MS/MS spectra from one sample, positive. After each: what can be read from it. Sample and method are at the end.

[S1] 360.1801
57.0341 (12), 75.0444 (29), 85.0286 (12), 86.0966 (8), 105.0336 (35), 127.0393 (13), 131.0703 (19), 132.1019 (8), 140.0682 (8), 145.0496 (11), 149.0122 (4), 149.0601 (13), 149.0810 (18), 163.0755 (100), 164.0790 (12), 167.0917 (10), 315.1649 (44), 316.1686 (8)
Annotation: Tentative composition C20H26NO5+. Confidence 0.64. Retention 0.4 min.
Peak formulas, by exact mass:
167.0917 C6H15O5+ loss of C14H11N
163.0755 C10H11O2+ loss of C10H15NO3
149.0810 C6H13O4+
149.0601 C9H9O2+
145.0496 C6H9O4+
132.1019 C6H14NO2+
131.0703 C6H11O3+
127.0393 C6H7O3+
105.0336 C7H5O+
86.0966 C5H12N+
85.0286 C4H5O2+
75.0444 C3H7O2+
57.0341 C3H5O+

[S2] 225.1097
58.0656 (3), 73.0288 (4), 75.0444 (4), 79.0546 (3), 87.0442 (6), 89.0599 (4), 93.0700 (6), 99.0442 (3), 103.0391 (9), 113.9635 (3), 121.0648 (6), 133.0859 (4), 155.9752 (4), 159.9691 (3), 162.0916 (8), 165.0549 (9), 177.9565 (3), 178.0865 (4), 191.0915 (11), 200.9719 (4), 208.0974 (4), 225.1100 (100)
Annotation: Ion C10H18NaO4+, likely [M+Na]+ of C10H18O4; structure open. Retention 0.5 min.

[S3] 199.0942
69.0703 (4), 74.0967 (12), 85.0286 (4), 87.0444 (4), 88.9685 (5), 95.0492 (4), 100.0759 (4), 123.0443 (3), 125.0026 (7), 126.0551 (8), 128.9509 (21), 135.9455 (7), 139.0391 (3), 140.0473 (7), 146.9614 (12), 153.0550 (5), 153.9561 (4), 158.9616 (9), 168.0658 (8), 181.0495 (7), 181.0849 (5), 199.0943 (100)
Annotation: Ion C8H16NaO4+, likely [M+Na]+ of C8H16O4; structure open. Retention 0.5 min.

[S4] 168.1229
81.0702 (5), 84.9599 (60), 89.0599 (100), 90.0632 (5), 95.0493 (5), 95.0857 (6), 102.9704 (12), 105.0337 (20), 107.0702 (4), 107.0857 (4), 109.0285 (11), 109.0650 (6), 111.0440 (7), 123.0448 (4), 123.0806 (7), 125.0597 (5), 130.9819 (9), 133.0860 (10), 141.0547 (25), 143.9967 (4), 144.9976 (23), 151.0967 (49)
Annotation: Tentatively Triethylene glycol, OCCOCCOCCO (C6H14O4, [M+NH4]+). Confidence 0.69. Retention 0.5 min.
Chance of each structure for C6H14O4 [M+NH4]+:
Triethylene glycol, OCCOCCOCCO, p=69%
something else, p=31%
Peak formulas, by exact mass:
151.0967 C6H15O4+ loss of NH3
133.0860 C6H13O3+ loss of H2O + NH3
107.0702 C4H11O3+ loss of C2H7NO
89.0599 C4H9O2+ loss of C2H9NO2

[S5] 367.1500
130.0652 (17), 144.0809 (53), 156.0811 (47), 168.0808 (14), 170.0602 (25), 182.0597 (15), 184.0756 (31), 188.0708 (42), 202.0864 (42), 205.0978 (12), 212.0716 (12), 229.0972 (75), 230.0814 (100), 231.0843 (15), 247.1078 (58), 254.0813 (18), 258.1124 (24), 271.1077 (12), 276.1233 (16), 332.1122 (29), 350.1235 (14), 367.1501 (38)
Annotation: Tentative formulas, best first: C17H23N2O7+ (96% of fragment height). The first would be C17H22N2O7 as [M+H]+. Under C17H23N2O7+: fragments: 350.1235 C17H20NO7+, 332.1122 C17H18NO6+, 276.1233 C15H18NO4+, 271.1077 C15H15N2O3+, 258.1124 C15H16NO3+, 254.0813 C15H12NO3+, 247.1078 C13H15N2O3+, 230.0814 C13H12NO3+, 229.0972 C13H13N2O2+, 205.0978 C11H13N2O2+, 202.0864 C12H12NO2+, 188.0708 C11H10NO2+, 184.0756 C12H10NO+, 182.0597 C12H8NO+, 170.0602 C11H8NO+, 168.0808 C12H10N+, 156.0811 C11H10N+, 144.0809 C10H10N+, 130.0652 C9H8N+. Precursor loses NH3 to 350.1235, H2O + NH3 to 332.1122, C6H10O5 to 205.0978. Retention 0.5 min.

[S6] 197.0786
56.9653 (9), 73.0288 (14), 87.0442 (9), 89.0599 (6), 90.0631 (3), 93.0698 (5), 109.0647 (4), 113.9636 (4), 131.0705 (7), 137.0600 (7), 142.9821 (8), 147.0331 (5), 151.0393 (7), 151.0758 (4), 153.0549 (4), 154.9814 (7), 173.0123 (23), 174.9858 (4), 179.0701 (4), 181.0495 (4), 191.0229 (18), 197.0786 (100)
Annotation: Tentative composition C8H14NaO4+. A better scan would help confirm this. Retention 0.5 min.

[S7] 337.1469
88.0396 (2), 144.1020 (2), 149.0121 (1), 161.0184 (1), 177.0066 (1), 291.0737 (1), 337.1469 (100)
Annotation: Composition C12H26NaO9+; not identified further. This ion alone may not settle the call. Retention 0.5 min.

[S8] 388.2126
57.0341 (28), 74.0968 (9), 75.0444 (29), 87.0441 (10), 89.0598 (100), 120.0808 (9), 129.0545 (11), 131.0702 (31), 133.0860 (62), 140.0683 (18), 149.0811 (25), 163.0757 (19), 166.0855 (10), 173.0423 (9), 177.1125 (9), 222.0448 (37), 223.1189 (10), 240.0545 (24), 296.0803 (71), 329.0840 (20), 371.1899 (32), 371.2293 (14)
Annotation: Tentative composition C22H30NO5+. A better scan would help confirm this. Confidence 0.77. Retention 0.6 min.
Peak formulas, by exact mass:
166.0855 C9H12NO2+
163.0757 C10H11O2+
149.0811 C6H13O4+
131.0702 C6H11O3+
129.0545 C6H9O3+
120.0808 C8H10N+
87.0441 C4H7O2+
75.0444 C3H7O2+
74.0968 C4H12N+
57.0341 C3H5O+

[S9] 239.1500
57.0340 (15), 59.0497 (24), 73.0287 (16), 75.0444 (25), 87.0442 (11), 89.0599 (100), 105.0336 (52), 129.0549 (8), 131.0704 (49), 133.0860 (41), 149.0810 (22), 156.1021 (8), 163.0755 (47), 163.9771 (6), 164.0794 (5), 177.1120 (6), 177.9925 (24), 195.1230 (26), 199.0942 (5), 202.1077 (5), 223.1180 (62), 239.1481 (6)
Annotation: Tentatively pentaethylene glycol, OCCOCCOCCOCCOCCO (C10H22O6, [M+H]+). A better scan would help confirm this. Confidence 0.56. Retention 0.5 min.
Chance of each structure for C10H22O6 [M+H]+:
pentaethylene glycol, OCCOCCOCCOCCOCCO, p=56%
something else, p=44%
Peak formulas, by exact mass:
239.1481 precursor
223.1180 C9H19O6+ loss of CH4
195.1230 C8H19O5+ loss of C2H4O
177.1120 C8H17O4+ loss of C2H6O2
149.0810 C6H13O4+ loss of C4H10O2
133.0860 C6H13O3+ loss of C4H10O3
131.0704 C6H11O3+ loss of C4H12O3
129.0549 C6H9O3+ loss of C4H14O3
105.0336 C7H5O+ loss of C3H18O5
89.0599 C4H9O2+ loss of C6H14O4
87.0442 C4H7O2+ loss of C6H16O4
75.0444 C3H7O2+ loss of C7H16O4
73.0287 C3H5O2+ loss of C7H18O4
59.0497 C3H7O+ loss of C7H16O5
57.0340 C3H5O+ loss of C7H18O5

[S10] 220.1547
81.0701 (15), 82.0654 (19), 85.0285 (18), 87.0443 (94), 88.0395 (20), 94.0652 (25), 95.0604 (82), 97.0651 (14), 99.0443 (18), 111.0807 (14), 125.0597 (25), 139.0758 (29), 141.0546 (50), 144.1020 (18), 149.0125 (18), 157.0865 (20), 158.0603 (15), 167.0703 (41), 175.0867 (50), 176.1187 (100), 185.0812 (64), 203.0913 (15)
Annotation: Tentative composition C10H22NO4+. Some main peaks are unassigned, so the spectrum may be mixed. Retention 0.6 min.

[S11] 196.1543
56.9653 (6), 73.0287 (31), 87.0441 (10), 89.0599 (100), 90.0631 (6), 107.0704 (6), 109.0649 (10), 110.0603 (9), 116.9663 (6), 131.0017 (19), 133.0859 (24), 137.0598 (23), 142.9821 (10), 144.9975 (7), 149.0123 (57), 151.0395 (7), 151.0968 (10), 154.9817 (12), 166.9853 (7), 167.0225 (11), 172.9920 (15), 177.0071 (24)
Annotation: Tentatively 2-[2-(2-Ethoxyethoxy)ethoxy]ethanol, CCOCCOCCOCCO (C8H18O4, [M+NH4]+). Retention 0.4 min.

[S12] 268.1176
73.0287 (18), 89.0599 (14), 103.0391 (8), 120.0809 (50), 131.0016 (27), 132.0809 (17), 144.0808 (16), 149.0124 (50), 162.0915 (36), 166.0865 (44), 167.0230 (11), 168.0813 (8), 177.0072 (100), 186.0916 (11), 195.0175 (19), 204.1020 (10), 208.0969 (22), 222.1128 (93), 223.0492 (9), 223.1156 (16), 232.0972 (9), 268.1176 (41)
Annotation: Probably not a sample metabolite as such: calcium adduct ion, CaC10H23NO3Na+. Confidence 0.57. Retention 0.6 min.

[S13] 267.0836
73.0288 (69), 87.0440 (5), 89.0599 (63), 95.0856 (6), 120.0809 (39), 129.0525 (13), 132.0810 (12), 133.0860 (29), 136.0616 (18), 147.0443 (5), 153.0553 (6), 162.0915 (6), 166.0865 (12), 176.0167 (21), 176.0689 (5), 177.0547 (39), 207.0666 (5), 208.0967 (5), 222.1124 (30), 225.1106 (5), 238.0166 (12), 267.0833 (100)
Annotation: Fragments with one fitting formula: 153.0553 C8H9O3+, 133.0860 C6H13O3+, 132.0810 C9H10N+, 120.0809 C8H10N+, 95.0856 C7H11+, 89.0599 C4H9O2+, 87.0440 C4H7O2+, 73.0288 C3H5O2+. Commonly read as 133.0860 (polyethylene glycol unit), 120.0809 (phenylalanine immonium), 89.0599 (polyethylene glycol unit), though other structures fit. Retention 0.5 min.

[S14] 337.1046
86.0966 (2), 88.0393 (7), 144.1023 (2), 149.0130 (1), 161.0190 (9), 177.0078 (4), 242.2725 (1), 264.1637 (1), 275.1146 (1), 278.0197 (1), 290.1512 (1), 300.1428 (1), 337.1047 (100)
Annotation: Fragments with one fitting formula: 144.1023 C7H14NO2+, 88.0393 C3H6NO2+, 86.0966 C5H12N+. Commonly read as 86.0966 (leucine or isoleucine immonium), though other structures fit. Retention 0.5 min.

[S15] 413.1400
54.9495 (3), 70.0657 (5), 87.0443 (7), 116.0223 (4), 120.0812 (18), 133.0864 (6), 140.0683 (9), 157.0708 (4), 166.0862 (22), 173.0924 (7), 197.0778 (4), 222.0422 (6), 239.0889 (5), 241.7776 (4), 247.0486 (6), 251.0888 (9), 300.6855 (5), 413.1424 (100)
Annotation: Precursor loses C6H10O5 to 251.0888. Fragments with one fitting formula: 173.0924 C7H13N2O3+, 133.0864 C6H13O3+, 120.0812 C8H10N+, 87.0443 C4H7O2+, 70.0657 C4H8N+. Commonly read as 133.0864 (polyethylene glycol unit), 120.0812 (phenylalanine immonium), 70.0657 (proline immonium), though other structures fit. Retention 0.6 min.

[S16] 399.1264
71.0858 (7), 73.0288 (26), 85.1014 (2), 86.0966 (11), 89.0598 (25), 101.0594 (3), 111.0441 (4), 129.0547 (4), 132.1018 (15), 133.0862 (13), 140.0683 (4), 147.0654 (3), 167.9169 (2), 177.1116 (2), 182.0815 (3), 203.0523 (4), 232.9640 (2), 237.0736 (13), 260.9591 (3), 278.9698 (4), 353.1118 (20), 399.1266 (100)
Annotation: Precursor loses C6H10O5 to 237.0736. Fragments with one fitting formula: 133.0862 C6H13O3+, 129.0547 C6H9O3+, 89.0598 C4H9O2+, 86.0966 C5H12N+, 85.1014 C6H13+, 73.0288 C3H5O2+, 71.0858 C5H11+. Commonly read as 133.0862 (polyethylene glycol unit), 89.0598 (polyethylene glycol unit), 86.0966 (leucine or isoleucine immonium), though other structures fit. Retention 0.4 min.

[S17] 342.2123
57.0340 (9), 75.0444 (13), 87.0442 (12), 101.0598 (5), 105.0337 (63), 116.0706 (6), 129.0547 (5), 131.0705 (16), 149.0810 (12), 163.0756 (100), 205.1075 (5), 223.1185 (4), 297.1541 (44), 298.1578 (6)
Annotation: Tentative composition C14H32NO8+. Confidence 0.51. Retention 0.5 min.
Peak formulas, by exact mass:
297.1541 C12H25O8+ loss of C2H7N
223.1185 C9H19O6+ loss of C5H13NO2
163.0756 C10H11O2+ loss of C4H21NO6
149.0810 C6H13O4+ loss of C8H19NO4
131.0705 C6H11O3+
129.0547 C6H9O3+
116.0706 C5H10NO2+
105.0337 C7H5O+
101.0598 C5H9O2+
87.0442 C4H7O2+
75.0444 C3H7O2+
57.0340 C3H5O+

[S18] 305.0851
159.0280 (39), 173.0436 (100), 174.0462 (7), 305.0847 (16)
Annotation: Ion C11H14N4NaO5+, likely [M+Na]+ of C11H14N4O5; structure open. Confidence 0.85. Retention 0.5 min.
Chance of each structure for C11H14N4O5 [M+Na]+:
1-Methylinosine, Cn1cnc2c(ncn2C2OC(CO)C(O)C2O)c1=O, p=7%
6-O-methylinosine, COc1ncnc2c1ncn2C1OC(CO)C(O)C1O, p=3%
something else, p=90%
Peak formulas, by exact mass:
305.0847 precursor
173.0436 C6H6N4NaO+ loss of C5H8O4
159.0280 C5H4N4NaO+ loss of C6H10O4

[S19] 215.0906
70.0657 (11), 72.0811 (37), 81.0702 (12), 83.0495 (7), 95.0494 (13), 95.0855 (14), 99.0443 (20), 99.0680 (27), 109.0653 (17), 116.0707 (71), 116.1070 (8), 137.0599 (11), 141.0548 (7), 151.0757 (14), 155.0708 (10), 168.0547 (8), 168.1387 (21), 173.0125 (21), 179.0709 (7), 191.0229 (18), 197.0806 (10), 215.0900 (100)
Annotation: Precursor loses H2O to 197.0806, C2H4O2 to 155.0708, CH2O2 + H2O to 151.0757, C5H8O4 to 83.0495. Fragments with one fitting formula: 155.0708 C8H11O3+, 141.0548 C7H9O3+, 109.0653 C7H9O+, 99.0443 C5H7O2+, 95.0855 C7H11+, 95.0494 C6H7O+, 83.0495 C5H7O+, 81.0702 C6H9+, 72.0811 C4H10N+, 70.0657 C4H8N+. Commonly read as 70.0657 (proline immonium), though other structures fit. Retention 0.5 min.

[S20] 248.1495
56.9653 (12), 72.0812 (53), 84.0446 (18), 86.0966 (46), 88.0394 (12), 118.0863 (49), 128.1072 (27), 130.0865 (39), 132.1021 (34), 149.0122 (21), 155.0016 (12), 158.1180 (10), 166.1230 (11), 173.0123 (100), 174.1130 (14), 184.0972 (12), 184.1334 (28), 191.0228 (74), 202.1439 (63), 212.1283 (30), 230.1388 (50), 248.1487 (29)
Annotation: Ion C11H22NO5+, likely [M+H]+ of C11H21NO5; structure open. Confidence 0.98. Retention 0.5 min.
Peak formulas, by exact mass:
248.1487 precursor
230.1388 C11H20NO4+ loss of H2O
212.1283 C11H18NO3+ loss of 2 H2O
202.1439 C10H20NO3+ loss of CH2O2
184.1334 C10H18NO2+ loss of CH2O2 + H2O
184.0972 C9H14NO3+ loss of C2H8O2
174.1130 C8H16NO3+ loss of C3H6O2
166.1230 C10H16NO+ loss of CH6O4
158.1180 C8H16NO2+ loss of C3H6O3
132.1021 C6H14NO2+ loss of C5H8O3
130.0865 C6H12NO2+ loss of C5H10O3
128.1072 C7H14NO+ loss of C4H8O4
118.0863 C5H12NO2+ loss of C6H10O3
88.0394 C3H6NO2+ loss of C8H16O3
86.0966 C5H12N+ loss of C6H10O5
84.0446 C4H6NO+ loss of C7H16O4
72.0812 C4H10N+ loss of C7H12O5

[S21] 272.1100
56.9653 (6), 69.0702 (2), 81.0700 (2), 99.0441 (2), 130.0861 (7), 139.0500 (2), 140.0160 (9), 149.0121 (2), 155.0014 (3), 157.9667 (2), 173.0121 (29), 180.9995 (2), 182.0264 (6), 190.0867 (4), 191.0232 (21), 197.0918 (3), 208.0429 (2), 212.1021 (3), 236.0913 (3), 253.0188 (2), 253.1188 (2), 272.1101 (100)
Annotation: Fragments with one fitting formula: 139.0500 C6H7N2O2+, 99.0441 C5H7O2+, 81.0700 C6H9+, 69.0702 C5H9+. Retention 0.5 min.

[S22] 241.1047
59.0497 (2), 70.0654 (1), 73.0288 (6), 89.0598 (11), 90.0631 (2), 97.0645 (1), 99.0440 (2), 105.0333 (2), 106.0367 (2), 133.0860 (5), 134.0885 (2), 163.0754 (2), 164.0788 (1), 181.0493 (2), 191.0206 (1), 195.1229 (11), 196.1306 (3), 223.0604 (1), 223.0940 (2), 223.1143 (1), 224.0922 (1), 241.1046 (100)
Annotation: Tentative composition C10H18NaO5+. This ion alone may not settle the call. Confidence 0.71. Retention 0.6 min.
Peak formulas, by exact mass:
241.1046 precursor
223.0940 C10H16NaO4+ loss of H2O
163.0754 C10H11O2+ loss of H7NaO3
133.0860 C6H13O3+ loss of C4H5NaO2
105.0333 C7H5O+ loss of C3H13NaO4
99.0440 C5H7O2+ loss of C5H11NaO3
97.0645 C6H9O+ loss of C4H9NaO4
89.0598 C4H9O2+ loss of C6H9NaO3
73.0288 C3H5O2+ loss of C7H13NaO3
59.0497 C3H7O+ loss of C7H11NaO4

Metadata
Organism or sample type: Homo sapiens
Instrument: Q Exactive
Extract: ethanol-water (9:1)
Material: feces
Time: day 6
Method: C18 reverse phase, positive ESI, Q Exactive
Tags: SEED, untargeted metabolomics, fecal
